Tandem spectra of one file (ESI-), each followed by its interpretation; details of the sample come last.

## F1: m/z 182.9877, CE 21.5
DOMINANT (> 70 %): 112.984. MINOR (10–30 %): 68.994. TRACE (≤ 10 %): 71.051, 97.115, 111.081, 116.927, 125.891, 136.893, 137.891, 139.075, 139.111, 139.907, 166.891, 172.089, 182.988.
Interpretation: Reads as inorganic or metal-containing ion. A better scan would help confirm this. Estimated probability 0.78. The spectrum may be mixed. Retention time: 22.4 min.

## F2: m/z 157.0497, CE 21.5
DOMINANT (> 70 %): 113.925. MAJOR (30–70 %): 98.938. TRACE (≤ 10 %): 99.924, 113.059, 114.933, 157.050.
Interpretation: Reads as inorganic or metal-containing ion. Estimated probability 0.80. The spectrum may be mixed. Retention time: 22.4 min.

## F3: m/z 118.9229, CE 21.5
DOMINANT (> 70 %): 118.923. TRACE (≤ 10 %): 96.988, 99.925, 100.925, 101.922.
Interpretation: Reads as inorganic or metal-containing ion. Estimated probability 0.80. The spectrum may be mixed. Retention time: 22.4 min.

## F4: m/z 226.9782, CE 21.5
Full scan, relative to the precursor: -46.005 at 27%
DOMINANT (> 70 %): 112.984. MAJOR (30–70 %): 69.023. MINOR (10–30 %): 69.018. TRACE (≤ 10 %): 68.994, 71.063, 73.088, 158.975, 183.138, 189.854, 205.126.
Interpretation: Reads as inorganic or metal-containing ion. A better scan would help confirm this. Estimated probability 0.78. Retention time: 22.4 min.

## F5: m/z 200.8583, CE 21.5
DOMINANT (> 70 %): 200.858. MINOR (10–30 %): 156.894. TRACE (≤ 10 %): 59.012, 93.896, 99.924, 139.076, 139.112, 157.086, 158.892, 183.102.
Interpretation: Reads as inorganic or metal-containing ion. Estimated probability 0.80. The spectrum may be mixed. Retention time: 22.4 min.

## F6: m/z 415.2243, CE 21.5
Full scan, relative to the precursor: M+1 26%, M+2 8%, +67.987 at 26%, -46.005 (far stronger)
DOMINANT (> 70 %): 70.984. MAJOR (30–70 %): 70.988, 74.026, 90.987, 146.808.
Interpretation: Best ion formula, uncertain: C23H31N2O5-. A better scan would help confirm this. Much of the strong signal is not assigned to this ion. Retention time: 22.4 min.

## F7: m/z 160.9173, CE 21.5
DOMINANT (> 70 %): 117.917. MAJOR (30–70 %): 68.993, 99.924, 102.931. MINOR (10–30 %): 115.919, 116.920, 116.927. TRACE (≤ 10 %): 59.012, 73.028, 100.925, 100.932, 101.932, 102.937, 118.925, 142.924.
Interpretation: Reads as inorganic or metal-containing ion. Estimated probability 0.80. The spectrum may be mixed. Retention time: 22.4 min.

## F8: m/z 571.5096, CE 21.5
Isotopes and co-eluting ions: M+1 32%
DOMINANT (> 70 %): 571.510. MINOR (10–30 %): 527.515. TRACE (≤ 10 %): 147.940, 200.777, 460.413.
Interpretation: Reads as inorganic or metal-containing ion. Estimated probability 0.65. Retention time: 22.4 min.

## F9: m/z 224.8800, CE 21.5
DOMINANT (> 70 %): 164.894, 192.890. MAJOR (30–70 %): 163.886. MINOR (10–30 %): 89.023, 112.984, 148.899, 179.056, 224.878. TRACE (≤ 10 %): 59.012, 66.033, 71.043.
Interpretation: Reads as inorganic or metal-containing ion. Estimated probability 0.80. The spectrum may be mixed. Retention time: 22.4 min.

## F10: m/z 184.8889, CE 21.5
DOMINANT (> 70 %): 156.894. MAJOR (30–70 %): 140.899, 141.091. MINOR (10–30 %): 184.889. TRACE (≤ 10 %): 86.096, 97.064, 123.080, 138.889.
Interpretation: Losses from the precursor: CO to 156.894, CO2 to 140.899. The spectrum may be mixed. Retention time: 22.4 min.

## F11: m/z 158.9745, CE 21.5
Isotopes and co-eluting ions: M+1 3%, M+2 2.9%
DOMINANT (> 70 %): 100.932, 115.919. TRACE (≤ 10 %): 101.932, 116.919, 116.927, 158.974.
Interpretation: Reads as inorganic or metal-containing ion. Estimated probability 0.80. Retention time: 22.4 min.

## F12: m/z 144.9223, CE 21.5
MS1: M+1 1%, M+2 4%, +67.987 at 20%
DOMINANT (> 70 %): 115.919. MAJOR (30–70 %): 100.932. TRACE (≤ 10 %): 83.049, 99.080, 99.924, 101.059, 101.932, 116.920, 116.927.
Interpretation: Reads as inorganic or metal-containing ion. Estimated probability 0.80. Retention time: 22.4 min.

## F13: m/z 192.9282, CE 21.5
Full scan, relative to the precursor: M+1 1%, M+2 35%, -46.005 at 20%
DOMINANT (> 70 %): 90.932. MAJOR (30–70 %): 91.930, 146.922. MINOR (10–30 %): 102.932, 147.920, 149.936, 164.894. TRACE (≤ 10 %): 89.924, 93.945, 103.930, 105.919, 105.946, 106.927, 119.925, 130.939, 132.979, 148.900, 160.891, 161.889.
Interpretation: Reads as inorganic or metal-containing ion. Estimated probability 0.80. Retention time: 22.4 min.

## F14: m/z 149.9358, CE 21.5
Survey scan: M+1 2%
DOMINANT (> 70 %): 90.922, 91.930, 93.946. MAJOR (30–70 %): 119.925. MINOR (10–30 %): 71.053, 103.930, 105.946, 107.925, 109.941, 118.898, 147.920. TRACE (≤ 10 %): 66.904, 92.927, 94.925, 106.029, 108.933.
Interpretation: Reads as inorganic or metal-containing ion. Estimated probability 0.80. Retention time: 22.4 min.

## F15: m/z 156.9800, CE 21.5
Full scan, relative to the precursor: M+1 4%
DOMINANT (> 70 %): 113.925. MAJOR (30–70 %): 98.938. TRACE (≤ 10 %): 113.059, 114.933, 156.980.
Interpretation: Reads as inorganic or metal-containing ion. Estimated probability 0.80. Retention time: 22.5 min.

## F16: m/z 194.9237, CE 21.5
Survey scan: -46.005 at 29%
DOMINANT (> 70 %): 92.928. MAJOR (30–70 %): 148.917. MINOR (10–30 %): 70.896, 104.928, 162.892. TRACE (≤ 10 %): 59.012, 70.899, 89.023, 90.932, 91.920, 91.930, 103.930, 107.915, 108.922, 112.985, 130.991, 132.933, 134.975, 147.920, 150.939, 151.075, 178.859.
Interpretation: Reads as inorganic or metal-containing ion. Estimated probability 0.80. Retention time: 22.5 min.

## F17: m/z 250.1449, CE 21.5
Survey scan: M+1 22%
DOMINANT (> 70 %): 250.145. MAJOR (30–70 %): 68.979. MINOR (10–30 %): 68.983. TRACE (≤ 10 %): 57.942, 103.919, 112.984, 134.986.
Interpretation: Reads as inorganic or metal-containing ion. A better scan would help confirm this. Estimated probability 0.78. Retention time: 22.5 min.

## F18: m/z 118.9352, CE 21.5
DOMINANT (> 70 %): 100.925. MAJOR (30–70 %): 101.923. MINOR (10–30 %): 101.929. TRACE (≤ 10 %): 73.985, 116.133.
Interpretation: Reads as inorganic or metal-containing ion. Estimated probability 0.80. The spectrum may be mixed. Retention time: 22.5 min.

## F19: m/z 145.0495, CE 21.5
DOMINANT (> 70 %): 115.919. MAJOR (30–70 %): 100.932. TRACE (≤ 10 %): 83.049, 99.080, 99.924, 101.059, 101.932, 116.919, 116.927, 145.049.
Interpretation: Reads as inorganic or metal-containing ion. Estimated probability 0.80. The spectrum may be mixed. Retention time: 22.5 min.

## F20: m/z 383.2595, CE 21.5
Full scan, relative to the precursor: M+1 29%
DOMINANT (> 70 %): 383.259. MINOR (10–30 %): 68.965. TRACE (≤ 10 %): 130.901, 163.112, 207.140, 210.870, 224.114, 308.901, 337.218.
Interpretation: Likely formula C25H36O3 ([M-H]-, ion C25H35O3-). Retention time: 22.5 min.

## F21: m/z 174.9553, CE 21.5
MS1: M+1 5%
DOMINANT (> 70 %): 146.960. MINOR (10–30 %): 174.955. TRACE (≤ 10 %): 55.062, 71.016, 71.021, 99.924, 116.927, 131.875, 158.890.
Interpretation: Reads as inorganic or metal-containing ion. Estimated probability 0.80. Retention time: 22.5 min.

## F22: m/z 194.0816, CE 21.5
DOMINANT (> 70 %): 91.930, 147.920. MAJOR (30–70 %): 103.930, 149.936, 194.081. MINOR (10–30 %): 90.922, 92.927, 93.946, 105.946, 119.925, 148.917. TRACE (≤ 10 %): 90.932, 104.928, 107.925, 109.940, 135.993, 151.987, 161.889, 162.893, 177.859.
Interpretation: Reads as inorganic or metal-containing ion. Estimated probability 0.80. The spectrum may be mixed. Retention time: 22.5 min.

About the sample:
Source: Solanum lycopersicum
MS platform: Thermo Q Exactive Plus Orbitrap
Run details: strain: Moneymaker; treatment: control (no waterlogging); extract: isopropanol/chloroform/methanol lipid extraction; method: C30 reversed phase, negative mode; material: roots; chromatography: Reversed phase; Thermo Accucore C30 (150 x 2.1mm,2.6um)
Title: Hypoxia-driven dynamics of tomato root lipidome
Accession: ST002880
